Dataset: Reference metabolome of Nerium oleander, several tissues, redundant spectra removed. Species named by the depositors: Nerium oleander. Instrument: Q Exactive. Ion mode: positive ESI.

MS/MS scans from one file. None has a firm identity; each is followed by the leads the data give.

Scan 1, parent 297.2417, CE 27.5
Very strong [70-100%]: 67.0548 [C5H7+] 81.0702 [C6H9+] 95.0857 [C7H11+]
Strong [30-70%]: 109.1013 [C8H13+]
Medium [10-30%]: 55.0550 [C4H7+] 69.0704 [C5H9+] 71.0496 [C4H7O+] 79.0546 [C6H7+] 83.0861 [C6H11+] 85.0652 [C5H9O+] 91.0545 [C7H7+] 93.0701 [C7H9+] 107.0857 [C8H11+] 121.1010 [C9H13+] 123.1168 [C9H15+] 279.2313 [C18H31O2+ loss of H2O]
Weak [0-10%]: 105.0701 [C8H9+] 119.0854 [C9H11+] 133.1009 [C10H13+] 135.1167 [C10H15+] 161.1319 [C12H17+] 297.2421 [C18H33O3+ (precursor)]
-> Tentatively the lipid FA 18:1;O2 (C18H34O4, [M+H-H2O]+).

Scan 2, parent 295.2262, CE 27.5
Very strong [70-100%]: 55.0550 [C4H7+] 81.0702 [C6H9+]
Strong [30-70%]: 67.0548 [C5H7+] 69.0705 [C5H9+] 79.0546 [C6H7+] 91.0545 [C7H7+] 93.0701 [C7H9+] 95.0857 [C7H11+] 105.0698 [C8H9+] 277.2151 [C18H29O2+ loss of H2O]
Medium [10-30%]: 55.0185 [C3H3O+] 57.0707 [C4H9+] 71.0860 [C5H11+] 83.0497 [C5H7O+] 83.0860 [C6H11+] 95.0493 [C6H7O+] 99.0808 [C6H11O+] 107.0856 [C8H11+] 121.1011 [C9H13+] 131.0852 [C10H11+] 133.1007 [C10H13+] 295.2264 [C18H31O3+ (precursor)]
-> C18H31O3+; most likely C18H30O3 as [M+H]+. No structure assigned.

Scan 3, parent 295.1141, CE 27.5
Very strong [70-100%]: 150.0771 [C6H8N5+]
Weak [0-10%]: 69.0341 [C4H5O+] 85.0288 [C4H5O2+] 94.0402 97.0284 123.0663 221.0591 295.1138 [C11H15N6O4+ (precursor)]
-> Tentative composition C11H15N6O4+.
Candidates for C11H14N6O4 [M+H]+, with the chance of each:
CNc1ncnc2c1ncn2C1OC(C(=O)O)C(N)C1O: 0.16
CC(O)C(NC(=O)N(C)c1ncnc2nc[nH]c12)C(=O)O: 0.04
something else: 0.80

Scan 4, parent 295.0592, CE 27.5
Very strong [70-100%]: 221.0591 [C15H9O2+ loss of C2H2O3]
Strong [30-70%]: 249.0538 [C16H9O3+ loss of CH2O2] 295.0594 [C17H11O5+ (precursor)]
Medium [10-30%]: 57.0342 69.0341 73.0289 85.0288 97.0286 [C5H5O2+]
Weak [0-10%]: 61.0291 115.0390 133.0494 165.0697 [C13H9+] 193.0643 250.0614 267.0639 277.0492 285.0725
-> [M+H-H2O]+ of C17H12O6; a weak lead is O=C(O)c1cc(-c2ccc(O)c(O)c2)c2cc(O)c(O)cc2c1 or something close to it.
Candidates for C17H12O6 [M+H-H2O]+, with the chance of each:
O=C(O)c1cc(-c2ccc(O)c(O)c2)c2cc(O)c(O)cc2c1: 0.47
O=CC1Cc2c(c3cc(O)c(O)cc3c3cc(O)c(O)cc23)O1: 0.07
O=Cc1cc(-c2ccc(O)c(O)c2)c2cc(O)c(O)cc2c1O: 0.06
something else: 0.40

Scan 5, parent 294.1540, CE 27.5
Very strong [70-100%]: 97.0649 [C6H9O+]
Strong [30-70%]: 115.0753 [C6H11O2+]
Medium [10-30%]: 69.0704 [C5H9+] 85.0287 [C4H5O2+]
Weak [0-10%]: 55.0185 [C3H3O+] 56.9655 61.0289 67.0547 69.0340 [C4H5O+] 79.0546 [C6H7+] 81.0338 97.0287 [C5H5O2+] 98.9755 115.0391 127.0388 177.0588
-> Tentative composition C12H24NO7+.

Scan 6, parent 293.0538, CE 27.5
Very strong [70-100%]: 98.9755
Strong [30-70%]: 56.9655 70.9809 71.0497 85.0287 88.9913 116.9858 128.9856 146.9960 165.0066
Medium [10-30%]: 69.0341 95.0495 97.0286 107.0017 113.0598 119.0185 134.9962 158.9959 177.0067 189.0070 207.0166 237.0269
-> Likely calcium adduct ion: CaC9H17O8+.

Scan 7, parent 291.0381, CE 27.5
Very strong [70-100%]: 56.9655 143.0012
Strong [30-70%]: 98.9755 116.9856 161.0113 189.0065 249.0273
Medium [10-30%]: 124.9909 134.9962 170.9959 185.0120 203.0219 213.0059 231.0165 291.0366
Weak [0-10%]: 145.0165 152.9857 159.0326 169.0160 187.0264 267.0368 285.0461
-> Likely calcium adduct ion: CaC9H15O8+.

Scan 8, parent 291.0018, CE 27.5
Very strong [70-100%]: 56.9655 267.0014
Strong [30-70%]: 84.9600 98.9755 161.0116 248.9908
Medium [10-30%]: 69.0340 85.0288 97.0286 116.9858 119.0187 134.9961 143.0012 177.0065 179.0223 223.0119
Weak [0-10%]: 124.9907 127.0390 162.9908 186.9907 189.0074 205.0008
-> Precursor loses C2H2O to 248.9908. Low-mass fragments fit 127.0390 C6H7O3+, 97.0286 C5H5O2+, 85.0288 C4H5O2+, 69.0340 C4H5O+.

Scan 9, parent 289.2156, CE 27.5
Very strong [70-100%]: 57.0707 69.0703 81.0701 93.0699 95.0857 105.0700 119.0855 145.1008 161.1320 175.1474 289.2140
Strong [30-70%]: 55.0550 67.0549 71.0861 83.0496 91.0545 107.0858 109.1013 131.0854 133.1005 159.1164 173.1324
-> Low-mass fragments fit 173.1324 C13H17+, 161.1320 C12H17+, 159.1164 C12H15+, 145.1008 C11H13+, 133.1005 C10H13+, 131.0854 C10H11+, 119.0855 C9H11+, 109.1013 C8H13+, 107.0858 C8H11+, 105.0700 C8H9+, 95.0857 C7H11+, 93.0699 C7H9+, 91.0545 C7H7+, 83.0496 C5H7O+, 81.0701 C6H9+, 69.0703 C5H9+. Commonly read as 91.0545 (benzyl or tropylium), though other structures fit.

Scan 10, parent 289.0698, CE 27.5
Very strong [70-100%]: 153.0177 [C7H5O4+]
Strong [30-70%]: 163.0384 [C9H7O3+] 289.0695 [C15H13O6+ (precursor)]
Medium [10-30%]: 135.0436 [C8H7O2+] 145.0280 [C9H5O2+]
Weak [0-10%]: 67.0184 68.9976 89.0388 [C7H5+] 107.0493 111.0077 111.0441 117.0333 [C8H5O+] 123.0438 [C7H7O2+] 171.0280 179.0333 [C9H7O4+] 187.0383
-> Likely Eriodictyol, O=C1CC(c2ccc(O)c(O)c2)Oc2cc(O)cc(O)c21 or a close isomer (C15H12O6, [M+H]+). Likely class: Linear 1,3-diarylpropanoids.
Candidates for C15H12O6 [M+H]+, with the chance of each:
Eriodictyol, O=C1CC(c2ccc(O)c(O)c2)Oc2cc(O)cc(O)c21: 0.47
2',3,4,4',6'-pentahydroxychalcone, O=C(C=Cc1ccc(O)c(O)c1)c1c(O)cc(O)cc1O: 0.22
something else: 0.31

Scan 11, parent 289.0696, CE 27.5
Very strong [70-100%]: 153.0178 [C7H5O4+]
Strong [30-70%]: 163.0384 [C9H7O3+] 289.0697 [C15H13O6+ (precursor)]
Medium [10-30%]: 135.0437 [C8H7O2+] 171.0281 [C7H7O5+]
Weak [0-10%]: 67.0184 [C4H3O+] 68.9977 [C3HO2+] 69.0340 79.0543 81.0700 89.0386 93.0699 109.1008 117.0334 [C8H5O+] 123.0439 [C7H7O2+] 145.0281 [C9H5O2+] 179.0333 [C9H7O4+]
-> Likely Eriodictyol, O=C1CC(c2ccc(O)c(O)c2)Oc2cc(O)cc(O)c21 or a close isomer (C15H12O6, [M+H]+). Likely class: Linear 1,3-diarylpropanoids.
Candidates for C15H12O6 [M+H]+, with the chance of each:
Eriodictyol, O=C1CC(c2ccc(O)c(O)c2)Oc2cc(O)cc(O)c21: 0.45
2',3,4,4',6'-pentahydroxychalcone, O=C(C=Cc1ccc(O)c(O)c1)c1c(O)cc(O)cc1O: 0.22
something else: 0.33

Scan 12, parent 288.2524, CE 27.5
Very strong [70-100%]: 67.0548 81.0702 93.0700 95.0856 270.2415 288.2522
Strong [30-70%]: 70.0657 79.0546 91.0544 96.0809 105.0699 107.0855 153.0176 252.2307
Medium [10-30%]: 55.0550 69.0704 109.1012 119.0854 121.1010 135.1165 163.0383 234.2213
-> Precursor loses H2O to 270.2415, 2 H2O to 252.2307, 3 H2O to 234.2213. Low-mass fragments fit 81.0702 C6H9+, 79.0546 C6H7+, 69.0704 C5H9+.

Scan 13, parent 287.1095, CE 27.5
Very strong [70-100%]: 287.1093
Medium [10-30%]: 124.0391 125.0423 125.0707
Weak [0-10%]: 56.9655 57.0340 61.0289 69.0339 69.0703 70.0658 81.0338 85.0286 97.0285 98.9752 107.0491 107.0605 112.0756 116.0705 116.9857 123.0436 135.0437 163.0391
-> Low-mass fragments fit 125.0707 C6H9N2O+, 124.0391 C6H6NO2+, 123.0436 C7H7O2+, 116.0705 C5H10NO2+, 112.0756 C6H10NO+, 107.0491 C7H7O+, 97.0285 C5H5O2+, 85.0286 C4H5O2+, 81.0338 C5H5O+, 69.0703 C5H9+, 69.0339 C4H5O+, 61.0289 C2H5O2+.

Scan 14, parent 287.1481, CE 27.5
Very strong [70-100%]: 167.0698 [C9H11O3+]
Strong [30-70%]: 107.0492 [C7H7O+] 163.0749
Medium [10-30%]: 79.0547 [C6H7+] 135.0802 [C9H11O+] 195.1011 [C11H15O3+ loss of C3H8O3] 213.1117 [C11H17O4+ loss of C3H6O2]
Weak [0-10%]: 57.0340 91.0546 [C7H7+] 95.0492 [C6H7O+] 103.0544 [C8H7+] 105.0700 [C8H9+] 107.0855 115.0541 [C9H7+] 120.0568 123.0439 [C7H7O2+] 124.0516 131.0488 137.0593 147.0437 154.0621 180.0778
-> [M+H]+ of C14H22O6; a weak lead is COc1cc(CCCO)cc(OC)c1OC(CO)CO or something close to it.
Candidates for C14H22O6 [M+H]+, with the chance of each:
COc1cc(CCCO)cc(OC)c1OC(CO)CO: 0.37
something else: 0.63

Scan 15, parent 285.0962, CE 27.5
Very strong [70-100%]: 85.0288 [C4H5O2+]
Strong [30-70%]: 79.0546 [C6H7+] 123.0439 [C7H7O2+]
Medium [10-30%]: 61.0290 [C2H5O2+] 69.0341 [C4H5O+] 97.0286 [C5H5O2+] 127.0387 [C6H7O3+] 145.0492 [C6H9O4+]
Weak [0-10%]: 53.0392 55.0186 57.0342 [C3H5O+] 71.0496 73.0289 [C3H5O2+] 81.0339 [C5H5O+] 87.0444 91.0392 [C3H7O3+] 95.0494 99.0441 [C5H7O2+] 105.0335 [C7H5O+] 109.0286 [C6H5O2+] 163.0596
-> [M+H]+ of C13H16O7; a weak lead is Benzoyl-beta-D-glucoside, O=C(OC1OC(CO)C(O)C(O)C1O)c1ccccc1 or something close to it. Likely class: Organooxygen compounds.
Candidates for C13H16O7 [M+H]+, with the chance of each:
Benzoyl-beta-D-glucoside, O=C(OC1OC(CO)C(O)C(O)C1O)c1ccccc1: 0.64
something else: 0.36

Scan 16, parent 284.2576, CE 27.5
Very strong [70-100%]: 284.2572 [C17H34NO2+ (precursor)]
Strong [30-70%]: 58.0658 [C3H8N+] 67.0548 [C5H7+] 81.0702 [C6H9+] 84.0811 [C5H10N+] 93.0701 [C7H9+] 95.0857 [C7H11+] 98.9754 107.0854 [C8H11+] 116.9857 266.2467 [C17H32NO+ loss of H2O]
Medium [10-30%]: 55.0550 [C4H7+] 56.9655 69.0704 [C5H9+] 79.0546 [C6H7+] 91.0546 [C7H7+] 105.0700 [C8H9+] 109.1013 [C8H13+] 119.0853 [C9H11+] 121.1008 [C9H13+] 177.0061 248.2365 [C17H30N+ loss of 2 H2O]
-> Tentative composition C17H34NO2+.

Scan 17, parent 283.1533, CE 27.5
Very strong [70-100%]: 55.0550 [C4H7+] 93.0701 [C7H9+] 283.1530 [C15H23O5+ (precursor)]
Strong [30-70%]: 55.0186 [C3H3O+] 57.0342 [C3H5O+] 67.0548 [C5H7+] 79.0546 [C6H7+] 81.0702 [C6H9+] 83.0132 [C4H3O2+] 83.0495 [C5H7O+] 83.0859 [C6H11+] 91.0544 [C7H7+] 105.0701 [C8H9+] 107.0857 [C8H11+] 145.1006 [C11H13+] 163.1113 [C11H15O+]
Medium [10-30%]: 81.0339 [C5H5O+] 95.0494 [C6H7O+] 107.0494 [C7H7O+] 117.0697 [C9H9+] 123.0803 [C8H11O+] 135.1166 [C10H15+]
-> C15H23O5+; most likely C15H22O5 as [M+H]+. No structure assigned.

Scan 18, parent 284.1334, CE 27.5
Very strong [70-100%]: 87.0444 [C4H7O2+] 152.0563
Strong [30-70%]: 59.0498 [C3H7O+] 105.0548 [C4H9O3+]
Medium [10-30%]: 85.0287 [C4H5O2+] 97.0286 [C5H5O2+] 153.0404
Weak [0-10%]: 56.9655 57.0341 61.0289 [C2H5O2+] 69.0341 [C4H5O+] 73.0287 81.0338 98.9753 99.0442 109.0284 110.0348 122.0809 127.0389 [C6H7O3+] 135.0297 145.0491 [C6H9O4+] 180.0859
-> C10H22NO8+; most likely C10H18O8 as [M+NH4]+. No structure assigned.

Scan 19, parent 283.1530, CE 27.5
Very strong [70-100%]: 55.0550 [C4H7+] 57.0342 [C3H5O+] 79.0546 [C6H7+] 93.0700 [C7H9+] 283.1530 [C15H23O5+ (precursor)]
Strong [30-70%]: 55.0186 [C3H3O+] 67.0548 [C5H7+] 81.0703 [C6H9+] 83.0131 [C4H3O2+] 83.0495 [C5H7O+] 83.0858 [C6H11+] 91.0545 [C7H7+] 105.0700 [C8H9+] 107.0853 [C8H11+] 163.1112 [C11H15O+]
Medium [10-30%]: 69.0704 [C5H9+] 81.0338 [C5H5O+] 95.0494 [C6H7O+] 95.0857 [C7H11+] 109.0649 [C7H9O+] 135.1166 [C10H15+] 145.1012 [C11H13+]
-> C15H23O5+; most likely C15H22O5 as [M+H]+. No structure assigned.

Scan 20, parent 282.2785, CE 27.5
Very strong [70-100%]: 282.2783 [C18H36NO+ (precursor)]
Strong [30-70%]: 72.0813 [C4H10N+] 264.2676 [C18H34N+ loss of H2O]
Medium [10-30%]: 55.0550 [C4H7+] 67.0549 [C5H7+] 69.0704 [C5H9+] 81.0704 [C6H9+] 85.0889 95.0857 [C7H11+] 98.0967 [C6H12N+]
Weak [0-10%]: 57.0341 [C3H5O+] 58.0657 [C3H8N+] 70.0655 [C4H8N+] 79.0545 [C6H7+] 83.0858 84.0811 [C5H10N+] 91.0546 93.0704 [C7H9+] 97.1013 107.0855 [C8H11+] 109.1013 [C8H13+] 112.1118
-> C18H36NO+; most likely C18H35NO as [M+H]+. No structure assigned.

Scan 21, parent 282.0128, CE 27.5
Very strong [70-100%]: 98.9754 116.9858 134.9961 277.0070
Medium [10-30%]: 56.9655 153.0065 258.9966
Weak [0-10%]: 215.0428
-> Likely calcium adduct ion: CaC6H12NO9+.

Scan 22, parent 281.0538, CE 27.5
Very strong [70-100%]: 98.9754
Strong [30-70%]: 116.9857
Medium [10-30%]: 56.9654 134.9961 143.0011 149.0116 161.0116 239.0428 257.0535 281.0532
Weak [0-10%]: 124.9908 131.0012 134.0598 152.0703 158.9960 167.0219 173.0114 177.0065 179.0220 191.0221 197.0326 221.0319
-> Likely calcium adduct ion: CaC8H17O8+.
